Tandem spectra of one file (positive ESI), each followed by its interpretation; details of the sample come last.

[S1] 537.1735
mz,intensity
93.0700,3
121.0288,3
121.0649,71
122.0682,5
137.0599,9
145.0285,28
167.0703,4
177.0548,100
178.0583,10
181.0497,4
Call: Candidate ion formulas, none certain: C24H29N2O12+ (score 0.14, explains 100%). Retention time: 3.7 min.

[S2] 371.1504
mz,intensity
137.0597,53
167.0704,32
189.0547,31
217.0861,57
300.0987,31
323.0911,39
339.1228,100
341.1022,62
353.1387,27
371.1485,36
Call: Tentative composition C21H23O6+. Retention time: 3.5 min.
Peak formulas, by exact mass: m/z 137.0597 C8H9O2+ | m/z 167.0704 C9H11O3+ | m/z 189.0547 C11H9O3+ | m/z 217.0861 C13H13O3+ | m/z 300.0987 C17H16O5+• | m/z 323.0911 C19H15O5+ loss of C2H8O | m/z 339.1228 C20H19O5+ loss of CH4O | m/z 341.1022 C19H17O6+ loss of C2H6 | m/z 353.1387 C21H21O5+ loss of H2O | m/z 371.1485 precursor

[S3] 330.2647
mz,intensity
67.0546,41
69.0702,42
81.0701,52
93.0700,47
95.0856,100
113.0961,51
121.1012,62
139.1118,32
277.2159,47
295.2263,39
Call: [M+NH4]+ of C18H32O4; a weak lead is CCCCCC1OC1CC1OC1CCCCCCCC(=O)O or something close to it. Retention time: 5.1 min.
Peak formulas, by exact mass: m/z 67.0546 C5H7+ | m/z 69.0702 C5H9+ | m/z 81.0701 C6H9+ | m/z 93.0700 C7H9+ | m/z 95.0856 C7H11+ | m/z 113.0961 C7H13O+ | m/z 121.1012 C9H13+ | m/z 139.1118 C9H15O+ | m/z 277.2159 C18H29O2+ loss of 2 H2O + NH3 | m/z 295.2263 C18H31O3+ loss of H2O + NH3
Structure candidates for C18H32O4 [M+NH4]+, most likely first: CCCCCC1OC1CC1OC1CCCCCCCC(=O)O, p=0.41 | none of these, p=0.59

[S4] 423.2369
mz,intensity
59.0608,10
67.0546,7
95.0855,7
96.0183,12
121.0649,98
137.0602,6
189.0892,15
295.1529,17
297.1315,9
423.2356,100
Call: Small ions: 95.0855 C7H11+, 67.0546 C5H7+, 59.0608 C2H7N2+. Retention time: 4.2 min.

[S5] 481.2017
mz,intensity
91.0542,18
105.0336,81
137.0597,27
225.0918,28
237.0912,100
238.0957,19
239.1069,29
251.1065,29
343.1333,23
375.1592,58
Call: Ion C31H29O5+, likely [M+H]+ of C31H28O5; structure open. Retention time: 4.7 min.
Peak formulas, by exact mass: m/z 91.0542 C7H7+ | m/z 105.0336 C7H5O+ | m/z 137.0597 C8H9O2+ | m/z 225.0918 C15H13O2+ | m/z 237.0912 C16H13O2+ | m/z 239.1069 C16H15O2+ | m/z 251.1065 C17H15O2+ | m/z 343.1333 C23H19O3+ | m/z 375.1592 C24H23O4+

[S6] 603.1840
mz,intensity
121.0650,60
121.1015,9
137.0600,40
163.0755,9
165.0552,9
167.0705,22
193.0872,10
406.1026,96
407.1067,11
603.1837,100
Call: Candidate ion formulas, none certain: C26H36O14P+ (score 0.20, explains 100%). Small ions: 121.1015 C9H13+. Retention time: 3.9 min.

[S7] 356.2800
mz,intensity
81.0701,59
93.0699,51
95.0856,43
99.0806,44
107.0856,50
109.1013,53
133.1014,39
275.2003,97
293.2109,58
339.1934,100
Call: Ion C20H38NO4+, likely [M+NH4]+ of C20H34O4; structure open. Retention time: 4.2 min.
Peak formulas, by exact mass: m/z 81.0701 C6H9+ | m/z 93.0699 C7H9+ | m/z 95.0856 C7H11+ | m/z 99.0806 C6H11O+ | m/z 107.0856 C8H11+ | m/z 109.1013 C8H13+ | m/z 133.1014 C10H13+ | m/z 275.2003 C18H27O2+ loss of C2H11NO2 | m/z 293.2109 C18H29O3+ loss of C2H9NO

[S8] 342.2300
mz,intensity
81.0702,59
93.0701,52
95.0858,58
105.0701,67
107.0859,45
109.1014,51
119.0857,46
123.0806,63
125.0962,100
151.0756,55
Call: Small ions: 119.0857 C9H11+, 109.1014 C8H13+, 107.0859 C8H11+, 105.0701 C8H9+, 95.0858 C7H11+, 93.0701 C7H9+, 81.0702 C6H9+. Retention time: 4.6 min.

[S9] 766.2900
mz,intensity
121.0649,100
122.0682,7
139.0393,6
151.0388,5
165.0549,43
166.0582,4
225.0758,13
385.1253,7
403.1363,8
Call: Ion C36H48NO17+, likely [M+NH4]+ of C36H44O17; structure open. Retention time: 4.1 min.
Peak formulas, by exact mass: m/z 121.0649 C8H9O+ | m/z 139.0393 C7H7O3+ | m/z 151.0388 C8H7O3+ | m/z 165.0549 C9H9O3+ | m/z 225.0758 C11H13O5+

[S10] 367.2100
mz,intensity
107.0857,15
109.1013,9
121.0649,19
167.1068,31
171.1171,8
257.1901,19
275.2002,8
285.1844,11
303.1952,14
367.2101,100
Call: Ion C20H31O6+, likely [M+H]+ of C20H30O6; structure open. Retention time: 3.7 min.
Peak formulas, by exact mass: m/z 107.0857 C8H11+ | m/z 109.1013 C8H13+ | m/z 121.0649 C8H9O+ | m/z 167.1068 C10H15O2+ | m/z 171.1171 C13H15+ | m/z 257.1901 C18H25O+ | m/z 275.2002 C18H27O2+ loss of C2H4O4 | m/z 285.1844 C19H25O2+ loss of CH6O4 | m/z 303.1952 C19H27O3+ loss of CH2O2 + H2O | m/z 367.2101 precursor

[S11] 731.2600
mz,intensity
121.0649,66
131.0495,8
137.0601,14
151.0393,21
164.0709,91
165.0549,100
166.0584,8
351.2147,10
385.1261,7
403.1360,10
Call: Tentative composition C36H43O16+. Retention time: 4.1 min.
Peak formulas, by exact mass: m/z 121.0649 C8H9O+ | m/z 131.0495 C9H7O+ | m/z 137.0601 C8H9O2+ | m/z 151.0393 C8H7O3+ | m/z 165.0549 C9H9O3+

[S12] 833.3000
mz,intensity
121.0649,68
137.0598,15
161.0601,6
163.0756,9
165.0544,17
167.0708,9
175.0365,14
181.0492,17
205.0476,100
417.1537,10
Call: Ion C42H50NaO16+, likely [M+Na]+ of C42H50O16; structure open. This scan alone may not settle the call. Retention time: 3.4 min.
Peak formulas, by exact mass: m/z 121.0649 C8H9O+ | m/z 137.0598 C8H9O2+ | m/z 161.0601 C10H9O2+ | m/z 163.0756 C10H11O2+ | m/z 165.0544 C9H9O3+ | m/z 167.0708 C9H11O3+ | m/z 175.0365 C8H8NaO3+ | m/z 181.0492 C9H9O4+ | m/z 205.0476 C9H10NaO4+
Structure candidates for C42H50O16 [M+Na]+, most likely first: COc1cc(C(O)C(CO)Oc2c(OC)cc(C3OCC4C(c5cc(OC)c(OC(CO)C(O)c6ccc(O)c(OC)c6)c(OC)c5)OCC34)cc2OC)ccc1O, p=0.16 | COc1cc(C(O)C(CO)Oc2ccc(C(O)C(CO)Oc3c(OC)cc(C4OCC5C(c6cc(OC)c(O)c(OC)c6)OCC45)cc3OC)cc2OC)ccc1O, p=0.04 | COc1cc(C(O)C(CO)Oc2c(OC)cc(C(O)C(CO)Oc3c(OC)cc(C4Oc5c(OC)cc(C=CCO)cc5C4CO)cc3OC)cc2OC)ccc1O, p=0.03 | COc1cc(C(O)C(CO)Oc2c(OC)cc(C3OCC4C(c5cc(OC)c(OC(CO)C(O)c6cccc(O)c6OC)c(OC)c5)OCC34)cc2OC)ccc1O, p=0.03 | none of these, p=0.74

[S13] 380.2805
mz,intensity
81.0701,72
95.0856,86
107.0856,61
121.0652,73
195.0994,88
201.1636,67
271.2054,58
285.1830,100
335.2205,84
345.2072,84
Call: Ion C22H38NO4+, likely [M+NH4]+ of C22H34O4; structure open. This scan alone may not settle the call. Retention time: 4.7 min.
Peak formulas, by exact mass: m/z 81.0701 C6H9+ | m/z 95.0856 C7H11+ | m/z 107.0856 C8H11+ | m/z 121.0652 C8H9O+ | m/z 201.1636 C15H21+ | m/z 271.2054 C19H27O+ | m/z 335.2205 C20H31O4+ loss of C2H7N

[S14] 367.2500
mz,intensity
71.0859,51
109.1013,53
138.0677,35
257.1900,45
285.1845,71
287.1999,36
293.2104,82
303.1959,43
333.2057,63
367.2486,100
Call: Tentative composition C21H35O5+. This scan alone may not settle the call. Retention time: 4.8 min.
Peak formulas, by exact mass: m/z 71.0859 C5H11+ | m/z 109.1013 C8H13+ | m/z 138.0677 C8H10O2+• | m/z 257.1900 C18H25O+ | m/z 285.1845 C19H25O2+ loss of C2H10O3 | m/z 287.1999 C19H27O2+ loss of C2H8O3 | m/z 293.2104 C18H29O3+ loss of C3H6O2 | m/z 303.1959 C19H27O3+ loss of C2H8O2 | m/z 333.2057 C20H29O4+ loss of CH6O | m/z 367.2486 precursor

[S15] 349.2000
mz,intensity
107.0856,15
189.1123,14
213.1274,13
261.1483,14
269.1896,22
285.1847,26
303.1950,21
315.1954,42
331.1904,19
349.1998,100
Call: Ion formula C20H29O5+; adduct and structure open. Retention time: 4.4 min.
Peak formulas, by exact mass: m/z 107.0856 C8H11+ | m/z 189.1123 C9H17O4+ | m/z 213.1274 C15H17O+ | m/z 261.1483 C16H21O3+ loss of C4H8O2 | m/z 269.1896 C19H25O+ loss of CH4O4 | m/z 285.1847 C19H25O2+ loss of CH2O2 + H2O | m/z 303.1950 C19H27O3+ loss of CH2O2 | m/z 331.1904 C20H27O4+ loss of H2O | m/z 349.1998 precursor

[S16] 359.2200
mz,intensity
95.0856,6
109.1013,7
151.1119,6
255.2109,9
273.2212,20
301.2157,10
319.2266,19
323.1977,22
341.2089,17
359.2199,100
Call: Tentative composition C20H32NaO4+. Retention time: 4.4 min.
Peak formulas, by exact mass: m/z 95.0856 C7H11+ | m/z 109.1013 C8H13+ | m/z 151.1119 C10H15O+ | m/z 255.2109 C19H27+ | m/z 273.2212 C19H29O+ loss of CH3NaO3 | m/z 319.2266 C20H31O3+ loss of HNaO | m/z 341.2089 C20H30NaO3+ loss of H2O | m/z 359.2199 precursor
Structure candidates for C20H32O4 [M+Na]+, most likely first: Prostaglandin A1, CCCCCC(O)C=CC1C=CC(=O)C1CCCCCCC(=O)O, p=0.30 | none of these, p=0.70

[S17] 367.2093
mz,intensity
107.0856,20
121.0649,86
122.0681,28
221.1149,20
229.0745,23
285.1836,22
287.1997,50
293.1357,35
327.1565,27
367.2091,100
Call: Tentative composition C18H32NaO6+. Retention time: 4.1 min.
Peak formulas, by exact mass: m/z 107.0856 C8H11+ | m/z 121.0649 C8H9O+ | m/z 221.1149 C11H18NaO3+ | m/z 287.1997 C17H28NaO2+ loss of CH4O4 | m/z 293.1357 C14H22NaO5+ loss of C4H10O | m/z 367.2091 precursor

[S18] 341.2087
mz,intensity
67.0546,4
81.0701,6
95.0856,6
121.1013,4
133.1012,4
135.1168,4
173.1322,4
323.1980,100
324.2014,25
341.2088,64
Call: Ion formula C20H30NaO3+; adduct and structure open. This scan alone may not settle the call. Retention time: 5.2 min.
Peak formulas, by exact mass: m/z 81.0701 C6H9+ | m/z 95.0856 C7H11+ | m/z 135.1168 C10H15+ | m/z 323.1980 C20H28NaO2+ loss of H2O | m/z 341.2088 precursor

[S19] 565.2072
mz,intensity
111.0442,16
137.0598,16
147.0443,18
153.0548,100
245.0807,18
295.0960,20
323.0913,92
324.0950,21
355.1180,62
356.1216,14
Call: Ion C31H33O10+, likely [M+H]+ of C31H32O10; structure open. Retention time: 3.5 min.
Peak formulas, by exact mass: m/z 111.0442 C6H7O2+ | m/z 137.0598 C8H9O2+ | m/z 147.0443 C9H7O2+ | m/z 153.0548 C8H9O3+ | m/z 245.0807 C14H13O4+ | m/z 295.0960 C18H15O4+ | m/z 323.0913 C19H15O5+ | m/z 355.1180 C20H19O6+

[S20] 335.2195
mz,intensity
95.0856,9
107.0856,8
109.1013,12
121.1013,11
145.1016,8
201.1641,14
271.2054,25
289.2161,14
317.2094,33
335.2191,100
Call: Tentative composition C18H32NaO4+. Retention time: 4.1 min.
Peak formulas, by exact mass: m/z 95.0856 C7H11+ | m/z 107.0856 C8H11+ | m/z 109.1013 C8H13+ | m/z 121.1013 C9H13+ | m/z 145.1016 C11H13+ | m/z 201.1641 C15H21+ | m/z 317.2094 C18H30NaO3+ loss of H2O | m/z 335.2191 precursor

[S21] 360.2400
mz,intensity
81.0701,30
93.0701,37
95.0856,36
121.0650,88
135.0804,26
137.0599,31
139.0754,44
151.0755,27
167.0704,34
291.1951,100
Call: Ion C18H34NO6+, likely [M+NH4]+ of C18H30O6; structure open. Retention time: 3.8 min.
Peak formulas, by exact mass: m/z 81.0701 C6H9+ | m/z 93.0701 C7H9+ | m/z 95.0856 C7H11+ | m/z 121.0650 C8H9O+ | m/z 135.0804 C9H11O+ | m/z 137.0599 C8H9O2+ | m/z 139.0754 C8H11O2+ | m/z 151.0755 C9H11O2+ | m/z 167.0704 C9H11O3+

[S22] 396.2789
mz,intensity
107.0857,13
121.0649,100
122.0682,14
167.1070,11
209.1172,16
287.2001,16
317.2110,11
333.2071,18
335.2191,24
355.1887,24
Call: Small ions: 107.0857 C8H11+. Retention time: 4.3 min.

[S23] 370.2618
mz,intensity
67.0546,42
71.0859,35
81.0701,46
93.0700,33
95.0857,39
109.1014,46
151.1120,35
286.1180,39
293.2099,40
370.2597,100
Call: Tentative composition C20H36NO5+. Retention time: 4.6 min.
Peak formulas, by exact mass: m/z 67.0546 C5H7+ | m/z 71.0859 C5H11+ | m/z 81.0701 C6H9+ | m/z 93.0700 C7H9+ | m/z 95.0857 C7H11+ | m/z 109.1014 C8H13+ | m/z 151.1120 C10H15O+ | m/z 293.2099 C18H29O3+ loss of C2H7NO2 | m/z 370.2597 precursor

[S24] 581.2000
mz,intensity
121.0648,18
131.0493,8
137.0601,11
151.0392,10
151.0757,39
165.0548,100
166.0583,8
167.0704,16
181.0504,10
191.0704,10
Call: Tentative composition C31H33O11+. This scan alone may not settle the call. Retention time: 3.6 min.
Peak formulas, by exact mass: m/z 121.0648 C8H9O+ | m/z 131.0493 C9H7O+ | m/z 137.0601 C8H9O2+ | m/z 151.0392 C8H7O3+ | m/z 151.0757 C9H11O2+ | m/z 165.0548 C9H9O3+ | m/z 167.0704 C9H11O3+ | m/z 181.0504 C9H9O4+ | m/z 191.0704 C11H11O3+

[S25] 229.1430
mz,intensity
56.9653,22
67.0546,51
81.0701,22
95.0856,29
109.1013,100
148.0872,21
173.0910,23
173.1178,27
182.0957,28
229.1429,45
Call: Tentative composition C12H21O4+. Retention time: 4.7 min.
Peak formulas, by exact mass: m/z 67.0546 C5H7+ | m/z 81.0701 C6H9+ | m/z 95.0856 C7H11+ | m/z 109.1013 C8H13+ | m/z 173.1178 C9H17O3+ loss of C3H4O | m/z 229.1429 precursor

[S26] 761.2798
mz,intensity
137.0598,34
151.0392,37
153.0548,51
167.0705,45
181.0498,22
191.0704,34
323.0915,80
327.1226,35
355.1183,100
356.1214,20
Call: Ion C41H45O14+, likely [M+H]+ of C41H44O14; structure open. Retention time: 3.8 min.
Peak formulas, by exact mass: m/z 137.0598 C8H9O2+ | m/z 151.0392 C8H7O3+ | m/z 153.0548 C8H9O3+ | m/z 167.0705 C9H11O3+ | m/z 181.0498 C9H9O4+ | m/z 191.0704 C11H11O3+ | m/z 323.0915 C19H15O5+ | m/z 327.1226 C19H19O5+ | m/z 355.1183 C20H19O6+

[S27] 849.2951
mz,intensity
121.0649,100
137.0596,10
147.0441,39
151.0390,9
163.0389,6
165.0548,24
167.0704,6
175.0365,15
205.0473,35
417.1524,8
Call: Ion C42H50NaO17+, likely [M+Na]+ of C42H50O17; structure open. This scan alone may not settle the call. Retention time: 3.4 min.
Peak formulas, by exact mass: m/z 121.0649 C8H9O+ | m/z 137.0596 C8H9O2+ | m/z 147.0441 C9H7O2+ | m/z 151.0390 C8H7O3+ | m/z 163.0389 C9H7O3+ | m/z 165.0548 C9H9O3+ | m/z 167.0704 C9H11O3+ | m/z 175.0365 C8H8NaO3+ | m/z 205.0473 C9H10NaO4+

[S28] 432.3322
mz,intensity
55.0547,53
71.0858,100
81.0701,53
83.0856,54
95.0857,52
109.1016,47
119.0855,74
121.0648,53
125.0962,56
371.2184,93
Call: Small ions: 119.0855 C9H11+, 109.1016 C8H13+, 95.0857 C7H11+, 83.0856 C6H11+, 81.0701 C6H9+, 71.0858 C5H11+, 55.0547 C4H7+. Retention time: 4.7 min.

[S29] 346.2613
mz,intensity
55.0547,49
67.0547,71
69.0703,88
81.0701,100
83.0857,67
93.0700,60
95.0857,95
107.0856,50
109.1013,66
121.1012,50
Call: Small ions: 121.1012 C9H13+, 109.1013 C8H13+, 107.0856 C8H11+, 95.0857 C7H11+, 93.0700 C7H9+, 83.0857 C6H11+, 81.0701 C6H9+, 69.0703 C5H9+, 67.0547 C5H7+, 55.0547 C4H7+. Retention time: 5.1 min.

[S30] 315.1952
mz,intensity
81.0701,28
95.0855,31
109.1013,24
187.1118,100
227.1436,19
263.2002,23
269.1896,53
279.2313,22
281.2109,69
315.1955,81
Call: Ion C20H27O3+, likely [M+H]+ of C20H26O3; structure open. Likely class: Prenol lipids. Retention time: 4.9 min.
Peak formulas, by exact mass: m/z 81.0701 C6H9+ | m/z 95.0855 C7H11+ | m/z 109.1013 C8H13+ | m/z 187.1118 C13H15O+ | m/z 227.1436 C16H19O+ loss of C4H8O2 | m/z 269.1896 C19H25O+ loss of CH2O2 | m/z 315.1955 precursor
Structure candidates for C20H26O3 [M+H]+, most likely first: CC(C)c1ccc2c(c1)C(=O)CC1C(C)(C(=O)O)CCCC21C, p=0.19 | CC(C)c1ccc2c(c1)C(=O)CC1C(C)(OC=O)CCCC21C, p=0.11 | CC(C)c1ccc2c(c1)CC(=O)C1C(C)(C(=O)O)CCCC21C, p=0.04 | CC(C)c1ccc2c(c1)C(=O)CC1(C)C(C(=O)O)CCCC21C, p=0.03 | none of these, p=0.63

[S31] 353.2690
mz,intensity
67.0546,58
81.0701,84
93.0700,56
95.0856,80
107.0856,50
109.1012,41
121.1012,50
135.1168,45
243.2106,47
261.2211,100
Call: Tentatively the lipid MG 18:3 (C21H36O4, [M+H]+). Retention time: 5.0 min.
Peak formulas, by exact mass: m/z 67.0546 C5H7+ | m/z 81.0701 C6H9+ | m/z 93.0700 C7H9+ | m/z 95.0856 C7H11+ | m/z 107.0856 C8H11+ | m/z 109.1012 C8H13+ | m/z 121.1012 C9H13+ | m/z 135.1168 C10H15+ | m/z 243.2106 C18H27+ | m/z 261.2211 C18H29O+ loss of C3H8O3

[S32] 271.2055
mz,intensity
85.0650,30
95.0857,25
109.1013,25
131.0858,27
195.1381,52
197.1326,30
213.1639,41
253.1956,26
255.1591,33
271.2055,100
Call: Ion formula C19H27O+; adduct and structure open. Likely class: Steroids and steroid derivatives. This scan alone may not settle the call. Retention time: 4.2 min.
Peak formulas, by exact mass: m/z 85.0650 C5H9O+ | m/z 95.0857 C7H11+ | m/z 109.1013 C8H13+ | m/z 131.0858 C10H11+ | m/z 197.1326 C15H17+ loss of C4H10O | m/z 213.1639 C16H21+ loss of C3H6O | m/z 253.1956 C19H25+ loss of H2O | m/z 271.2055 precursor
Structure candidates for C19H26O [M+H]+, most likely first: CC12CCCC=C1CCC1C2=CCC2(C)C(=O)CCC12, p=0.21 | none of these, p=0.79

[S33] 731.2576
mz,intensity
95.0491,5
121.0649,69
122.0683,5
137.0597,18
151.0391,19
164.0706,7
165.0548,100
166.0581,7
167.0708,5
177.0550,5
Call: Tentative composition C36H43O16+. Retention time: 3.9 min.
Peak formulas, by exact mass: m/z 95.0491 C6H7O+ | m/z 121.0649 C8H9O+ | m/z 137.0597 C8H9O2+ | m/z 151.0391 C8H7O3+ | m/z 165.0548 C9H9O3+ | m/z 167.0708 C9H11O3+ | m/z 177.0550 C10H9O3+

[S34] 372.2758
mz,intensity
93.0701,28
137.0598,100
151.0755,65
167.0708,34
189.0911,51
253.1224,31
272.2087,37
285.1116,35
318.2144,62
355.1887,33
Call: Small ions: 93.0701 C7H9+. Retention time: 3.9 min.

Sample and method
Acquired on: Q Exactive
Material: bedding
Run type: medium control
Dataset: ONR RatStudy
MassIVE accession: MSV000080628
